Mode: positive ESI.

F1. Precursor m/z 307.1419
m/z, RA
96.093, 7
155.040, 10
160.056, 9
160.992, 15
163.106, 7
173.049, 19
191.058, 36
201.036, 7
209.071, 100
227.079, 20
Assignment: Unassigned. Retention time: 256 s.

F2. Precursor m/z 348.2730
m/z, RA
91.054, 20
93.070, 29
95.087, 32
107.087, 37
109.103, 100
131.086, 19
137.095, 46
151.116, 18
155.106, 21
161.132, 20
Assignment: Tentative composition C18H38NO5+. Retention time: 296 s.

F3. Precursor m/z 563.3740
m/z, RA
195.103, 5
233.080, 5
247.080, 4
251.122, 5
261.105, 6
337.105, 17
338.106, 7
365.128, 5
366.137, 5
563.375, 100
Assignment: Unknown. Retention time: 315 s.

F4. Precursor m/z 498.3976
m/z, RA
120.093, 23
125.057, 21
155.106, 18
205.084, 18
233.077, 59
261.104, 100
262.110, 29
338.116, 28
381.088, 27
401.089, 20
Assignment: Fragments with one fitting formula: 155.106 C9H15O2+. Retention time: 349 s.

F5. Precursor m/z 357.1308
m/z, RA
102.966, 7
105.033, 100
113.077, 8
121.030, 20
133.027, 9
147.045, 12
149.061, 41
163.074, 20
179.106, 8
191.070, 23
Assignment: C20H21O6+; most likely C20H20O6 as [M+H]+. No structure assigned. A better scan would help confirm this. (p = 0.76). Retention time: 364 s.
Peak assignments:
  m/z 105.033 C7H5O+
  m/z 133.027 C8H5O2+
  m/z 163.074 C10H11O2+ (loss of C10H10O4)
  m/z 179.106 C11H15O2+ (loss of C9H6O4)
  m/z 191.070 C11H11O3+ (loss of C9H10O3)

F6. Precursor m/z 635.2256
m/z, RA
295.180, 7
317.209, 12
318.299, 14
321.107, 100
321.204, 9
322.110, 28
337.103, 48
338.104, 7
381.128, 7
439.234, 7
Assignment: Formula candidates: C24H40N2NaO16+ (89% of fragment height). Retention time: 374 s.

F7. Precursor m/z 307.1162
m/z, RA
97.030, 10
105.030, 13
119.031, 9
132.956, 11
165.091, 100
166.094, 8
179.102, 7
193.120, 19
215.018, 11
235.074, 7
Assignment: Tentative composition C16H19O6+. A better scan would help confirm this. (p = 0.81). Retention time: 406 s.
Peak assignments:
  m/z 165.091 C10H13O2+ (loss of C6H6O4)
  m/z 235.074 C16H11O2+ (loss of H8O4)

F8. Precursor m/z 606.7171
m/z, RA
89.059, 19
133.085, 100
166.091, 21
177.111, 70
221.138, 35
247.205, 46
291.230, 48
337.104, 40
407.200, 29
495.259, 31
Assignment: Fragments with one fitting formula: 89.059 C4H9O2+. Often a marker: 89.059 (polyethylene glycol unit); isomers are possible. Retention time: 407 s.

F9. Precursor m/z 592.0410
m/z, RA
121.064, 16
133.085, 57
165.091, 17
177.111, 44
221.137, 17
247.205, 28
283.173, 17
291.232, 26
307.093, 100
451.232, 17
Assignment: Fragments with one fitting formula: 165.091 C10H13O2+. Retention time: 409 s.

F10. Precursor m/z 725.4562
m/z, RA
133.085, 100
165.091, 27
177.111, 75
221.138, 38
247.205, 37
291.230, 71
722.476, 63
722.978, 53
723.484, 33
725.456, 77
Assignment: No confident match or formula. Retention time: 417 s.

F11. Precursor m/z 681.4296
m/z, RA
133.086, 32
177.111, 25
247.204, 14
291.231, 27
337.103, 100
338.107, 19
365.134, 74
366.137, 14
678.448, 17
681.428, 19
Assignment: Fragments with one fitting formula: 133.086 C6H13O3+. Often a marker: 133.086 (polyethylene glycol unit); isomers are possible. Retention time: 418 s.

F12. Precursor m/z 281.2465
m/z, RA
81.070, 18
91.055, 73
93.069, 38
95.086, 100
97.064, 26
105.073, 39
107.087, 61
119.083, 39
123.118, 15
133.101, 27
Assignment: Ion formula C18H33O2+; adduct and structure open. A better scan would help confirm this. Retention time: 433 s.

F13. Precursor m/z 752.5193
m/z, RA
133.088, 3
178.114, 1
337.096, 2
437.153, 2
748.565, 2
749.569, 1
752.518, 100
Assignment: Tentative composition C42H75NO8P+. A better scan would help confirm this. Retention time: 446 s.

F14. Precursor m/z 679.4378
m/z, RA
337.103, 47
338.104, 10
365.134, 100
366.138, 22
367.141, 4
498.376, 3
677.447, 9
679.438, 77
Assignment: Tentative composition C33H68KO11+. This ion alone may not settle the call. (p = 0.58). Retention time: 455 s.
Peak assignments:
  m/z 337.103 C15H22KO6+
  m/z 365.134 C17H26KO6+
  m/z 679.438 C33H68KO11+ precursor

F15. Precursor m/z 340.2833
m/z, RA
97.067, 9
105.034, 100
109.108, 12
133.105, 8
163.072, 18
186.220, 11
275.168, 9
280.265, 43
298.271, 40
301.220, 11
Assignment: Tentative composition C20H38NO3+. Retention time: 473 s.

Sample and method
Species: Homo sapiens
Mass spectrometer: maXis
Study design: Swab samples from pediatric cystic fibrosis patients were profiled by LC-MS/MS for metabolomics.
Method: maXis LC-MS/MS
Clinical group: pediatric cystic fibrosis
Study: Pediatric CF samples
